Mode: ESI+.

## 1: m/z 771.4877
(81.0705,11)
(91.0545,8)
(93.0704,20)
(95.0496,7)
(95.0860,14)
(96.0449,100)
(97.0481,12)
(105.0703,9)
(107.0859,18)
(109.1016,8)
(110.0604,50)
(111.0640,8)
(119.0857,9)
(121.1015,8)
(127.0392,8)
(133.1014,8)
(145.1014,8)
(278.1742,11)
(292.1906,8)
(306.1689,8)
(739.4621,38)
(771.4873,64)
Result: Neutral losses: CH4O to 739.4621. Low-mass fragments fit 145.1014 C11H13+, 133.1014 C10H13+, 127.0392 C6H7O3+, 121.1015 C9H13+, 119.0857 C9H11+, 110.0604 C6H8NO+, 109.1016 C8H13+, 107.0859 C8H11+, 105.0703 C8H9+, 96.0449 C5H6NO+, 95.0860 C7H11+, 95.0496 C6H7O+, 93.0704 C7H9+, 91.0545 C7H7+. Observed at 585 s.

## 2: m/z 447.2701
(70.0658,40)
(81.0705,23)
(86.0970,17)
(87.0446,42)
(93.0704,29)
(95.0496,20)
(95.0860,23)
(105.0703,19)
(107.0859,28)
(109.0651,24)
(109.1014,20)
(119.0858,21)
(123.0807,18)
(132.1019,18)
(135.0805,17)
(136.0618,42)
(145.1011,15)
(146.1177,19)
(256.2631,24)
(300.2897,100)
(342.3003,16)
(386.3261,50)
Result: Low-mass fragments fit 146.1177 C7H16NO2+, 145.1011 C11H13+, 136.0618 C5H6N5+, 135.0805 C9H11O+, 132.1019 C6H14NO2+, 123.0807 C8H11O+, 119.0858 C9H11+, 109.1014 C8H13+, 109.0651 C7H9O+, 107.0859 C8H11+, 105.0703 C8H9+, 95.0860 C7H11+, 95.0496 C6H7O+, 93.0704 C7H9+, 87.0446 C4H7O2+, 86.0970 C5H12N+, 81.0705 C6H9+. Observed at 583 s.

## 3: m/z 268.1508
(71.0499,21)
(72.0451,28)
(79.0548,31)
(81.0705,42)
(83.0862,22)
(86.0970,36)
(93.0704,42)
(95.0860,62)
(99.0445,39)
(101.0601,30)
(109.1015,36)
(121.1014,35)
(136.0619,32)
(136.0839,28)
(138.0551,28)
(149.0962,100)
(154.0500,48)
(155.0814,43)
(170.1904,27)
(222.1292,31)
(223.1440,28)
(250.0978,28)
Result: Low-mass fragments fit 136.0619 C5H6N5+, 109.1015 C8H13+, 101.0601 C5H9O2+, 99.0445 C5H7O2+, 95.0860 C7H11+, 86.0970 C5H12N+, 83.0862 C6H11+, 81.0705 C6H9+. Observed at 584 s.

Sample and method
Organism or sample type: Streptomyces scabies
Mass spectrometer: Q Exactive
Study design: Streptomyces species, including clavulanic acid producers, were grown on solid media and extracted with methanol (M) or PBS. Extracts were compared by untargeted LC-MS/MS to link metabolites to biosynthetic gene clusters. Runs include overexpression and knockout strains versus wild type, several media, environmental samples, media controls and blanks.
Extract: methanol
Medium: YMS
Genotype: knockout
Study: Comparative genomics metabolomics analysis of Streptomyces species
